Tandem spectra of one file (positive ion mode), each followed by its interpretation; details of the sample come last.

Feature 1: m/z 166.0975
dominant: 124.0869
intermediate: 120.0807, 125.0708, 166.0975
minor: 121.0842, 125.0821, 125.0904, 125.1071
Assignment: Losses from the precursor: C2H2O to 124.0869. C8H12N3O+; most likely C8H11N3O as [M+H]+. No structure assigned. Confidence 0.85. tR 2.3 min.

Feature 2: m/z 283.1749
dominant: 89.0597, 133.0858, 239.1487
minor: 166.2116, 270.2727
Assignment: [M+H]+ of C12H26O7, probably Hexaethylene glycol, OCCOCCOCCOCCOCCOCCO. Confidence 0.72. tR 2.9 min.
Chance of each structure for C12H26O7 [M+H]+: Hexaethylene glycol, OCCOCCOCCOCCOCCOCCO: 72%; something else: 28%

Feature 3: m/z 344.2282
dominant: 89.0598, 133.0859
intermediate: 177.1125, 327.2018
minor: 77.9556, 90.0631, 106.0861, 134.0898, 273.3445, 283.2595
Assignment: Losses from the precursor: NH3 to 327.2018. Assigned ions: 327.2018 C14H31O8+, 133.0859 C6H13O3+, 89.0598 C4H9O2+. [M+NH4]+ of C14H30O8; best candidate, uncertain: heptaethylene glycol, OCCOCCOCCOCCOCCOCCOCCO. Confidence 0.66. tR 2.5 min.
Chance of each structure for C14H30O8 [M+NH4]+: heptaethylene glycol, OCCOCCOCCOCCOCCOCCOCCO: 66%; something else: 34%

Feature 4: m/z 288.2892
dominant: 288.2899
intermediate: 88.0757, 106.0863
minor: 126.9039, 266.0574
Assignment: Composition C17H38NO2+; not identified further. Confidence 1.00. tR 3.5 min.
Chance of each structure for C17H34O2 [M+NH4]+: Methyl hexadecanoate, CCCCCCCCCCCCCCCC(=O)OC: 30%; FA 17:0, CCCCCCCCCCCCCCCCC(=O)O: 16%; something else: 54%

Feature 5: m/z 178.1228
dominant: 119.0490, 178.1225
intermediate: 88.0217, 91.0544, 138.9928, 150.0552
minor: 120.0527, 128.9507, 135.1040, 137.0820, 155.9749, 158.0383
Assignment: Losses from the precursor: C3H9N to 119.0490. Fragment formulas: 119.0490 C8H7O+, 91.0544 C7H7+. Composition C11H16NO+; not identified further. tR 3.4 min.

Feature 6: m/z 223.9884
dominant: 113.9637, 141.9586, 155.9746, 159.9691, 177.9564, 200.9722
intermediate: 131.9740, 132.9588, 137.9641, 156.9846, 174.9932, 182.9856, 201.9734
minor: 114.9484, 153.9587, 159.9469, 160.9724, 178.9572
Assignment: Reads as inorganic or metal-containing ion. Confidence 0.80. tR 3.5 min.

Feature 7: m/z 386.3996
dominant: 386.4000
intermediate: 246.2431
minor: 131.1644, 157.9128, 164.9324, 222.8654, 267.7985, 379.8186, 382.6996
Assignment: Composition C24H52NO2+; not identified further. tR 3.5 min.

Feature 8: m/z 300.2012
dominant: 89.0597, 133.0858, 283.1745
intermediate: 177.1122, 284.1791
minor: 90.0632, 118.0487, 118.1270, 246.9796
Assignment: Losses from the precursor: NH3 to 283.1745. [M+NH4]+ of C12H26O7, probably Hexaethylene glycol, OCCOCCOCCOCCOCCOCCO. Confidence 0.72. tR 2.9 min.
Chance of each structure for C12H26O7 [M+NH4]+: Hexaethylene glycol, OCCOCCOCCOCCOCCOCCO: 72%; something else: 28%

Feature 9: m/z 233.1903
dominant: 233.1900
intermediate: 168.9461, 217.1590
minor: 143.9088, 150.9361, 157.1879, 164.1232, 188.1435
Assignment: Composition C16H25O+; not identified further. A better scan would help confirm this. tR 3.5 min.

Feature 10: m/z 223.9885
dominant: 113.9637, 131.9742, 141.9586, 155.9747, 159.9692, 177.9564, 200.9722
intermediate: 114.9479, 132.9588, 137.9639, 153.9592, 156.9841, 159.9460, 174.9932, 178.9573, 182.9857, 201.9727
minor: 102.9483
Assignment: Reads as inorganic or metal-containing ion. Confidence 0.80. tR 2.6 min.

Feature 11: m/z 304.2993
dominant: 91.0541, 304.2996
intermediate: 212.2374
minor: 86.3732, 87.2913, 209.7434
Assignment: Benzododecinium, CCCCCCCCCCCC[N+](C)(C)Cc1ccccc1 or a close isomer (C21H38N, [M]+). Confidence 0.97. tR 3.7 min.
Chance of each structure for C21H38N [M]+: Benzododecinium, CCCCCCCCCCCC[N+](C)(C)Cc1ccccc1: 97%; something else: 3%

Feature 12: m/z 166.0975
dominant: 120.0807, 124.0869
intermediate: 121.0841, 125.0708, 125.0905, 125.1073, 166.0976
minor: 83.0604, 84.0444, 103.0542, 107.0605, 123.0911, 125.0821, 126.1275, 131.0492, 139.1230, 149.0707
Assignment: Losses from the precursor: C2H2O to 124.0869. Main product ions: 149.0707 C8H9N2O+, 125.0708 C6H9N2O+, 124.0869 C6H10N3+, 107.0605 C6H7N2+. C8H12N3O+; most likely C8H11N3O as [M+H]+. No structure assigned. tR 2.8 min.

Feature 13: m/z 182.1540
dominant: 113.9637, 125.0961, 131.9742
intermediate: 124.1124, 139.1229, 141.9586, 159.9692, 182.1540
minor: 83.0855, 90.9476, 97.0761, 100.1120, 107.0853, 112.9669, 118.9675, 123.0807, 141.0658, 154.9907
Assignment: C11H20NO+; most likely C11H19NO as [M+H]+. No structure assigned. Much of the strong signal is not assigned to this ion. tR 3.7 min.

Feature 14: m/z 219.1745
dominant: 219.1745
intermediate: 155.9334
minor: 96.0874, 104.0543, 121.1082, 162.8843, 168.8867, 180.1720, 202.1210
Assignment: Composition C15H23O+; not identified further. A better scan would help confirm this. tR 2.9 min.

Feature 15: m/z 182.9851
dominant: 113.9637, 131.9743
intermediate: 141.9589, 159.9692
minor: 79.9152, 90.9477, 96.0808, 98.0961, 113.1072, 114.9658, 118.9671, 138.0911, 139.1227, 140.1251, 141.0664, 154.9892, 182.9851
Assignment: Reads as inorganic or metal-containing ion. Confidence 0.80. tR 3.6 min.

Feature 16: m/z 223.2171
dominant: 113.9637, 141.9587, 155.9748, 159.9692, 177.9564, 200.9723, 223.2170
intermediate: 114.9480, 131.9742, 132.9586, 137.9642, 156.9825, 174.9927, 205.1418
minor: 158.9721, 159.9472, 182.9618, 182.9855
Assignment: Best ion formula, uncertain: C14H27N2+. This ion alone may not settle the call. Much of the strong signal is not assigned to this ion. tR 3.5 min.

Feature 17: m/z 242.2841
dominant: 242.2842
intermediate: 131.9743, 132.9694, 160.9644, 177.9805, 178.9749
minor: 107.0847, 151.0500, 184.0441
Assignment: Composition C16H36N+; not identified further. A better scan would help confirm this. tR 3.3 min.

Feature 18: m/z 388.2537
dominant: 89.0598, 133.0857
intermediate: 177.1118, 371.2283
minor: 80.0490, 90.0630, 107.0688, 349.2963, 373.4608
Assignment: Losses from the precursor: NH3 to 371.2283. [M+NH4]+ of C16H34O9; best candidate, uncertain: Octaethylene glycol, OCCOCCOCCOCCOCCOCCOCCOCCO. Likely class: Organooxygen compounds. Confidence 0.70. tR 3.1 min.
Chance of each structure for C16H34O9 [M+NH4]+: Octaethylene glycol, OCCOCCOCCOCCOCCOCCOCCOCCO: 70%; something else: 30%

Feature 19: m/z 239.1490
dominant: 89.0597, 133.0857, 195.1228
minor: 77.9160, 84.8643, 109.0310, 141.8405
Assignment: Likely pentaethylene glycol, OCCOCCOCCOCCOCCO or a close isomer (C10H22O6, [M+H]+). Confidence 0.79. tR 2.7 min.
Chance of each structure for C10H22O6 [M+H]+: pentaethylene glycol, OCCOCCOCCOCCOCCO: 45%; something else: 55%

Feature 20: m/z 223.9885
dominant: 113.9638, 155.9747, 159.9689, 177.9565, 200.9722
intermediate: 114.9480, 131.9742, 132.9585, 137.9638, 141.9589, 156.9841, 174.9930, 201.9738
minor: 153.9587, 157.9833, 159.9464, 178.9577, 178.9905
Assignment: Reads as inorganic or metal-containing ion. Confidence 0.80. tR 1.8 min.

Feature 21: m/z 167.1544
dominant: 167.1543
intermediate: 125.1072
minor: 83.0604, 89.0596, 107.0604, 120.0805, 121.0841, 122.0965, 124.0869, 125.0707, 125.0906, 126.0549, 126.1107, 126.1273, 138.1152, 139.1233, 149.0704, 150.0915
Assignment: Losses from the precursor: C2H4 to 139.1233, C3H6 to 125.1072. Main product ions: 139.1233 C8H15N2+, 125.1072 C7H13N2+. Composition C10H19N2+; not identified further. tR 3.1 min.

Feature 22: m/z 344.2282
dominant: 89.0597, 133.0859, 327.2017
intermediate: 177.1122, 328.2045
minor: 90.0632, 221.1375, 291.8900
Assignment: Losses from the precursor: NH3 to 327.2017. [M+NH4]+ of C14H30O8; best candidate, uncertain: heptaethylene glycol, OCCOCCOCCOCCOCCOCCOCCO. Confidence 0.67. tR 3.0 min.
Chance of each structure for C14H30O8 [M+NH4]+: heptaethylene glycol, OCCOCCOCCOCCOCCOCCOCCO: 67%; something else: 33%

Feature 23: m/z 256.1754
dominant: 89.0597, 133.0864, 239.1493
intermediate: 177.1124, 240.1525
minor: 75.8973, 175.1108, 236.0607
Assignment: Losses from the precursor: NH3 to 239.1493. Likely pentaethylene glycol, OCCOCCOCCOCCOCCO or a close isomer (C10H22O6, [M+NH4]+). Likely class: Organooxygen compounds. Confidence 0.74. tR 2.7 min.
Chance of each structure for C10H22O6 [M+NH4]+: pentaethylene glycol, OCCOCCOCCOCCOCCO: 45%; something else: 55%

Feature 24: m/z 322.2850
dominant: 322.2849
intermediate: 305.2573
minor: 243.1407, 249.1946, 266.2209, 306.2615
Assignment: Losses from the precursor: NH3 to 305.2573. Composition C19H36N3O+; not identified further. A better scan would help confirm this. tR 3.8 min.

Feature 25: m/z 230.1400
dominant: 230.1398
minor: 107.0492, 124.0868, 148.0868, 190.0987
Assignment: Best ion formula, uncertain: C12H16N5+. Confidence 0.51. tR 3.4 min.

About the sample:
Acquired on: Q Exactive
Run type: standard
Material: tobramycin
Method: HILIC positive DDA Q Exactive
Title: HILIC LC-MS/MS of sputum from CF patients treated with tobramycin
Keywords: Cystic fibrosis, HILIC, Sputum
